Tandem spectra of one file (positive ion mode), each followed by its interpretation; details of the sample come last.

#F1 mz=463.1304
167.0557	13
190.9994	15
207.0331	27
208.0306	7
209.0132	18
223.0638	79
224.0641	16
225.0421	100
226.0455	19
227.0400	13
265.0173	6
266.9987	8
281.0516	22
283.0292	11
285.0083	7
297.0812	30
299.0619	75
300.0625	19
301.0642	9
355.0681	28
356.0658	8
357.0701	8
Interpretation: Formula: undetermined. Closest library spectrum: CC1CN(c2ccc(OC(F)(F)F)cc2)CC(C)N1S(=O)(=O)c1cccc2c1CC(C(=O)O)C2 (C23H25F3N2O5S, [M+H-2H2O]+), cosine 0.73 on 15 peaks; too weak to name it. RT 531 s.

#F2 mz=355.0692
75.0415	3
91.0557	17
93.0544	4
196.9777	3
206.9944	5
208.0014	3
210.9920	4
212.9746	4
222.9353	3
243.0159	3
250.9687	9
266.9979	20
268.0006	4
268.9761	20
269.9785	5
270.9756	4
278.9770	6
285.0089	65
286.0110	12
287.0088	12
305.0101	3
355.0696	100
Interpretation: Reads as siloxane background ion. RT 519 s.

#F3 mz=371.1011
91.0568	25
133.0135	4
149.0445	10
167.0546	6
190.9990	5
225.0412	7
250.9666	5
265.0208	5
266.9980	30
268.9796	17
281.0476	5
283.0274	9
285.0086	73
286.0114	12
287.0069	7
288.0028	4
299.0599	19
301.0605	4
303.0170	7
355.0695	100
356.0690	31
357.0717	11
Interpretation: Reads as siloxane background ion. RT 503 s.

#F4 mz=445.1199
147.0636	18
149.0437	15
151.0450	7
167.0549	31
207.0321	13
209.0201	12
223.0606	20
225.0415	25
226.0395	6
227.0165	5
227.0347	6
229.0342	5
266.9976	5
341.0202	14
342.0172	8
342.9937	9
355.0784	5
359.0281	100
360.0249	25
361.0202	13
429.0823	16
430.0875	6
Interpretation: Reads as siloxane background ion. RT 506 s.

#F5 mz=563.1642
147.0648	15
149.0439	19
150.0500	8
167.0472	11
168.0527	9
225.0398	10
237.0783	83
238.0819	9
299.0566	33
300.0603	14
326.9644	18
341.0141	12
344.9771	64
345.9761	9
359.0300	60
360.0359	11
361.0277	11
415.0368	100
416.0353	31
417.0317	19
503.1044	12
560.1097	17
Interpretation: Reads as siloxane background ion. This scan alone may not settle the call. RT 508 s.

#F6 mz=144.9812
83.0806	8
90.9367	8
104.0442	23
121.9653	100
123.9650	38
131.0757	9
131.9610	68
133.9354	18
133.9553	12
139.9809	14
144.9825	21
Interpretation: Ion formula probably C5H2N2NaS+. Some main peaks are unassigned, so the spectrum may be mixed. RT 517 s.

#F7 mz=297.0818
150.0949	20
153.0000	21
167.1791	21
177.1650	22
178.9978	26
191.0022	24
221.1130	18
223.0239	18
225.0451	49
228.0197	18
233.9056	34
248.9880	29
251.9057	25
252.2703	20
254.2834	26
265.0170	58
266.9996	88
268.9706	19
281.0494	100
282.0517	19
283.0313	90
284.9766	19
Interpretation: Formula: undetermined. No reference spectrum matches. RT 522 s.

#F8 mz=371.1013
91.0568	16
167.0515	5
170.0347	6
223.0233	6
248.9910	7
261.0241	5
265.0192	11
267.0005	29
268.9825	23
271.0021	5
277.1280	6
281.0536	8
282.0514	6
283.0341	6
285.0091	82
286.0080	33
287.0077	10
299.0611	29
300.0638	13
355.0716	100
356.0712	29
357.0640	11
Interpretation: Reads as siloxane background ion. RT 504 s.

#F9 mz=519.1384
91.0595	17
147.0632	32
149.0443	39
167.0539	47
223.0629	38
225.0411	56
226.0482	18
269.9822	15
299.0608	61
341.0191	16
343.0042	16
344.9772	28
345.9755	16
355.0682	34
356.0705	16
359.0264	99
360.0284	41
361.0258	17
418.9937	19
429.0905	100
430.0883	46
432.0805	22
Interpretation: Reads as siloxane background ion. This scan alone may not settle the call. RT 495 s.

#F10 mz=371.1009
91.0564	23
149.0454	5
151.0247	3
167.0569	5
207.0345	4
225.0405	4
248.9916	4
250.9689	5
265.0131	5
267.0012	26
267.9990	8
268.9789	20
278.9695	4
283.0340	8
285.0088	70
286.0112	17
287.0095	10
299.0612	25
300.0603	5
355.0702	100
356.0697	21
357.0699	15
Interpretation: Reads as siloxane background ion. RT 521 s.

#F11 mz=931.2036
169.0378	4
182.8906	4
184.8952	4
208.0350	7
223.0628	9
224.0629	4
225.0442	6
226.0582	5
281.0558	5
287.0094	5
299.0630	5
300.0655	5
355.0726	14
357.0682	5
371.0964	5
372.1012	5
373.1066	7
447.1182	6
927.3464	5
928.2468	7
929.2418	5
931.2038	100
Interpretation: Reads as siloxane background ion. This scan alone may not settle the call. RT 506 s.

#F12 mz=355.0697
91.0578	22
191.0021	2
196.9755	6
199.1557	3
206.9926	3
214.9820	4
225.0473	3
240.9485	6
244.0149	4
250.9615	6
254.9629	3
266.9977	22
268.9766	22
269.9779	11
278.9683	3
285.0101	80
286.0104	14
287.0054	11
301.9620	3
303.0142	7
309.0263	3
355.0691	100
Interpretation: Reads as siloxane background ion. RT 520 s.

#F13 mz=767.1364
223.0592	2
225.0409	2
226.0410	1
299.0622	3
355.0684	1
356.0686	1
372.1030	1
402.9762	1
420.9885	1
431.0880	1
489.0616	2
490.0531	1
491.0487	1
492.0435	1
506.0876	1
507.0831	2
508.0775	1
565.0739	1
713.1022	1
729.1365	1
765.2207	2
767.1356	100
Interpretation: Precursor loses 3 H2O to 713.1022. Formula: undetermined. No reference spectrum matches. RT 500 s.

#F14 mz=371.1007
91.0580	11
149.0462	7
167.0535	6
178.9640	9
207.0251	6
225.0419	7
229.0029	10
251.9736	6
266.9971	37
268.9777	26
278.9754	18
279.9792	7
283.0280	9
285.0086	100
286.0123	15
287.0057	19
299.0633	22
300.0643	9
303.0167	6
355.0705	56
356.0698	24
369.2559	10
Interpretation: Reads as siloxane background ion. RT 491 s.

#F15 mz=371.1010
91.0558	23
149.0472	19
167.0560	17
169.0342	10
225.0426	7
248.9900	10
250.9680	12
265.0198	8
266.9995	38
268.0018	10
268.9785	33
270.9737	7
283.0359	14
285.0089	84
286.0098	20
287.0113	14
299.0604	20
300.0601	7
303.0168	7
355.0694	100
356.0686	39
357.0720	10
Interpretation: Reads as siloxane background ion. RT 502 s.

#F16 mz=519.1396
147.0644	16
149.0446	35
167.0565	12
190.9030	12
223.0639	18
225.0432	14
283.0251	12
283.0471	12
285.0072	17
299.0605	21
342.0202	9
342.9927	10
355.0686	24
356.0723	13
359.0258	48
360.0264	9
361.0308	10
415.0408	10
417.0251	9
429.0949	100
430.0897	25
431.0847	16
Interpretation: Reads as siloxane background ion. This scan alone may not settle the call. RT 494 s.

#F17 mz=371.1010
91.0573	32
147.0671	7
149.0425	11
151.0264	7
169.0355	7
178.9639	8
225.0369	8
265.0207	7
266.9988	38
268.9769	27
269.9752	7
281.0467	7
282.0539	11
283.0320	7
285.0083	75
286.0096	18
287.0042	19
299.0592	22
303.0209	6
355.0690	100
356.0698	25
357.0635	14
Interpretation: Reads as siloxane background ion. RT 491 s.

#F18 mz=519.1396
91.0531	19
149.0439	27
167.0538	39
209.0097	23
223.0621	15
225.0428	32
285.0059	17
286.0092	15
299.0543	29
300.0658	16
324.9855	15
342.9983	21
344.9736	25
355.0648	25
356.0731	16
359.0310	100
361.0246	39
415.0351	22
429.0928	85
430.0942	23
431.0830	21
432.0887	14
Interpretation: Reads as siloxane background ion. This scan alone may not settle the call. RT 493 s.

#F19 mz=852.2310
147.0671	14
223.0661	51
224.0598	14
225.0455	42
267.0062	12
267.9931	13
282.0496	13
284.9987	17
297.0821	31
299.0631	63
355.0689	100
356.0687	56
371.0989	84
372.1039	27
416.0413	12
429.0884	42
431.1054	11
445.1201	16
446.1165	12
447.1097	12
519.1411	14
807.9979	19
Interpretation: Reads as siloxane background ion. RT 485 s.

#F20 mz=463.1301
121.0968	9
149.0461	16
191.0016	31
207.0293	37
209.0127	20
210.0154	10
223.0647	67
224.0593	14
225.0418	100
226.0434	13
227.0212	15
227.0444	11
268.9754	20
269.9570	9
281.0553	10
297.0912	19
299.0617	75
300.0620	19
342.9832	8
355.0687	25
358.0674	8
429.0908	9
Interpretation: Ion formula probably C23H22F3N2O3S+. RT 532 s.
Annotated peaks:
- 121.0968 = C4H13N2O2+
- 149.0461 = C8H7NO2+•
- 223.0647 = C14H8FN2+

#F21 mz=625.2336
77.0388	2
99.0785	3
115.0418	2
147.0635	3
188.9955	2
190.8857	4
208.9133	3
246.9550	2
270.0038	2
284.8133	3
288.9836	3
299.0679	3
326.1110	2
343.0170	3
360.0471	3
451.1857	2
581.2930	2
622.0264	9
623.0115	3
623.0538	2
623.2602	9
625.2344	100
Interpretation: By mass alone: 77.0388 C6H5+. Formula: undetermined. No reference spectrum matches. RT 514 s.

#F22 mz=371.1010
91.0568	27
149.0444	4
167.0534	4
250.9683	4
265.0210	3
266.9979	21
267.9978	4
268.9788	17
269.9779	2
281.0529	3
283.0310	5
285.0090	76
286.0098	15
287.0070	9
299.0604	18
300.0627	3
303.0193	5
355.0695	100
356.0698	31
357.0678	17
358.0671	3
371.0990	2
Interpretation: Reads as siloxane background ion. RT 519 s.

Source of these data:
Mass spectrometer: maXis
Run type: blank
Method: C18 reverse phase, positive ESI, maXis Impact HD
Project: HMP cultures full set
Keywords: bacteria, cultures, gut
